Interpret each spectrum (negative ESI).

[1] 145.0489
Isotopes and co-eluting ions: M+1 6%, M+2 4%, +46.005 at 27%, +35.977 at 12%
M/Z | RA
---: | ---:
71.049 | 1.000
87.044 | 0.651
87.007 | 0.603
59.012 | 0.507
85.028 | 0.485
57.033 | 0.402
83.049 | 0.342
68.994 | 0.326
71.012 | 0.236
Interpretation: Ion formula C6H9O4-; adduct and structure open. A better scan would help confirm this. Observed at 2.9 min. Energy setting: 40.

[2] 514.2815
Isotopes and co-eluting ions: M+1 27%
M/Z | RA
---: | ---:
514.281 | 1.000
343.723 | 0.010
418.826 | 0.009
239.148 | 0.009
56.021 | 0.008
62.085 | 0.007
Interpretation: Ion formula probably C26H44NO7S-. Observed at 3.0 min. Energy setting: 35.

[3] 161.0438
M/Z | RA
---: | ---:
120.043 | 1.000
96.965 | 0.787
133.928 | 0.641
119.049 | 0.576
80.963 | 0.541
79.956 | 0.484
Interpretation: Ion formula probably C6H9O5-. This ion alone may not settle the call. Some main peaks are unassigned, so the spectrum may be mixed. The spectrum may be mixed. Observed at 3.0 min. Energy setting: 35.

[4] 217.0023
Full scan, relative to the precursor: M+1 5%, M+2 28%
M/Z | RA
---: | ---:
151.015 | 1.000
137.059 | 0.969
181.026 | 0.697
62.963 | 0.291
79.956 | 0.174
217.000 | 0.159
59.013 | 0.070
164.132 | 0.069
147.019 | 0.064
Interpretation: Ion formula probably C7H6ClN2O4-. A better scan would help confirm this. (p = 0.79). Observed at 3.1 min. Energy setting: 35.
Peaks: m/z 181.026 C7H5N2O4- loss of HCl | m/z 217.000 C7H6ClN2O4- precursor

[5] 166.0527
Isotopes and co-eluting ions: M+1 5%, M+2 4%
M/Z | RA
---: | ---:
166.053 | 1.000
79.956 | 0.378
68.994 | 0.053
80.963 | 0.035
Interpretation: Likely inorganic or metal-containing ion. A better scan would help confirm this. (p = 0.78). Observed at 3.1 min. Energy setting: 35.

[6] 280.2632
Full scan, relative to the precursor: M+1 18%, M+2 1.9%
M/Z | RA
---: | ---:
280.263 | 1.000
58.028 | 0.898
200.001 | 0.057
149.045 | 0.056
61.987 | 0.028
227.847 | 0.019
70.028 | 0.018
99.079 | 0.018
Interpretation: Ion formula C18H34NO-; adduct and structure open. Observed at 3.2 min. Energy setting: 35.

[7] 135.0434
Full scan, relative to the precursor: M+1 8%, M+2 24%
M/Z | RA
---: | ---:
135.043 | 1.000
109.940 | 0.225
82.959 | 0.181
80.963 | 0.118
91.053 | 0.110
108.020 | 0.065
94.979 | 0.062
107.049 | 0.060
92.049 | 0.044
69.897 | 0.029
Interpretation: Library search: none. No formula scored well. Mass differences fit CO to 107.049, CO2 to 91.053. Observed at 3.2 min. Energy setting: 35.

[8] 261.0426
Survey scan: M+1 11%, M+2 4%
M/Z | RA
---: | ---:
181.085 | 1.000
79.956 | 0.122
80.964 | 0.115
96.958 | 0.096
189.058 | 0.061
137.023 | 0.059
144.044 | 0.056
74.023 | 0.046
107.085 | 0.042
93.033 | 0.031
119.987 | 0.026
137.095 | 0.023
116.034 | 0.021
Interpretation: Ion formula probably C10H13O6S-. Observed at 3.2 min. Energy setting: 35.

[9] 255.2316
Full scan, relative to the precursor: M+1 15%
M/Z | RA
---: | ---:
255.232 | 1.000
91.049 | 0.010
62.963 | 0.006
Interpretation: Ion formula probably C16H31O2-. A better scan would help confirm this. Observed at 3.3 min. Energy setting: 35.

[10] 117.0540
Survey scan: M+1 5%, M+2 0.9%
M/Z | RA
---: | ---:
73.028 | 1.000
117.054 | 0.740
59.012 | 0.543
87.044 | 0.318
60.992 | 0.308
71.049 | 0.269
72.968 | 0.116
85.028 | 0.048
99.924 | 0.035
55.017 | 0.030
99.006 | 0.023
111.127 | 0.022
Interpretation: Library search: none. No formula scored well. Mass differences fit CH2O to 87.044, CH2O2 to 71.049, C4H8 to 60.992. Observed at 3.3 min. Energy setting: 35.

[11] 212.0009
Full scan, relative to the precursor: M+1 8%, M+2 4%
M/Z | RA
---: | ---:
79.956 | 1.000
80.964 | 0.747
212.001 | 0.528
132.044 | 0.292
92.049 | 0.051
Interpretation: Ion formula C8H6NO4S-; adduct and structure open. A better scan would help confirm this. Some main peaks are unassigned, so the spectrum may be mixed. Observed at 3.4 min. Energy setting: 35.

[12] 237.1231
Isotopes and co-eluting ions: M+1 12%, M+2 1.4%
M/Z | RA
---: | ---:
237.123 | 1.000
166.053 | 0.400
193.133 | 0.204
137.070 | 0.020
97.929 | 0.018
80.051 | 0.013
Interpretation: Ion formula probably C12H17N2O3-. A better scan would help confirm this. Observed at 3.4 min. Energy setting: 35.

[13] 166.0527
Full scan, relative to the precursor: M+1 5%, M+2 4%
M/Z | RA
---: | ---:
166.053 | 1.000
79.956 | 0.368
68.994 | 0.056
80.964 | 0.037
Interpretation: Likely inorganic or metal-containing ion. A better scan would help confirm this. (p = 0.78). Observed at 3.5 min. Energy setting: 35.

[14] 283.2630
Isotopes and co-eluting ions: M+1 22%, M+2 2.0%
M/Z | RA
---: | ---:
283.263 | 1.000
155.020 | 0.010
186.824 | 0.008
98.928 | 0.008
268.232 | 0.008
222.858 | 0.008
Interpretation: Ion formula probably C18H35O2-. Observed at 3.5 min. Energy setting: 35.

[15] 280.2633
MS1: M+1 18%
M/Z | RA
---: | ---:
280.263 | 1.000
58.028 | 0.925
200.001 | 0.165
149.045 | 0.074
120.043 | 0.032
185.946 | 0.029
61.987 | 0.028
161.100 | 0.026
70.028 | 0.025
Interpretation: Ion formula C18H34NO-; adduct and structure open. Observed at 3.6 min. Energy setting: 35.

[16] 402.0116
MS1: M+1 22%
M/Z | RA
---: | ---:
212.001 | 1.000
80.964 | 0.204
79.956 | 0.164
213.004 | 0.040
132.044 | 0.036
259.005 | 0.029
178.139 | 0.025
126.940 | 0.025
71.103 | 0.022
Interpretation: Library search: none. Formula candidates: C14H17BrN3O4S- (score 0.13, explains 60%). Observed at 3.6 min. Energy setting: 35.

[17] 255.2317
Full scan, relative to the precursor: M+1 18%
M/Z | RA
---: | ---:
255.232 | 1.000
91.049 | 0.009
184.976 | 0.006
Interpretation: Ion formula C16H31O2-; adduct and structure open. A better scan would help confirm this. Observed at 3.7 min. Energy setting: 35.

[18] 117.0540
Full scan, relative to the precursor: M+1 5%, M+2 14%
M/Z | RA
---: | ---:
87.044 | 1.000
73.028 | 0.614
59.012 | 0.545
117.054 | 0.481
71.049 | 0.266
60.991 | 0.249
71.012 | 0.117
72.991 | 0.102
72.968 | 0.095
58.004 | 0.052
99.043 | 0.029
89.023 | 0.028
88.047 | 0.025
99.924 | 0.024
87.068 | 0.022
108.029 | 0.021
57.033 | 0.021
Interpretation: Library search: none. No formula scored well. Mass differences fit CH2O to 87.044, CH2O2 to 71.049, C2H6O to 71.012, C4H8 to 60.991. Observed at 3.7 min. Energy setting: 35.

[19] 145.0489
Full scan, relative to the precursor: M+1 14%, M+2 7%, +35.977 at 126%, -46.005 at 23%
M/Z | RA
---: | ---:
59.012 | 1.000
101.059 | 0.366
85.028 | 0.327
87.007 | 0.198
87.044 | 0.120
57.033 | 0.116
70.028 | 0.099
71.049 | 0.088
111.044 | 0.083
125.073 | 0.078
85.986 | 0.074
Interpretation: Ion formula probably C6H9O4-. This spectrum alone may not be enough to confirm it. Some main peaks are unassigned, so the spectrum may be mixed. Observed at 3.8 min. Energy setting: 40.

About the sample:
Organism or sample type: Mus musculus
MS platform: Thermo Q Exactive Orbitrap
Preparation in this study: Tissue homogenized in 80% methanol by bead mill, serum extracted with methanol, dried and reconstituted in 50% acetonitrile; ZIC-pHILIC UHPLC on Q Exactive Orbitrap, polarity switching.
Material: maternal serum
Genotype: wild type dam
Treatment: 13C-glucose infusion of dam for 3 hours
Time: embryonic day 18
Health: normal pregnancy (euglycemic)
Study: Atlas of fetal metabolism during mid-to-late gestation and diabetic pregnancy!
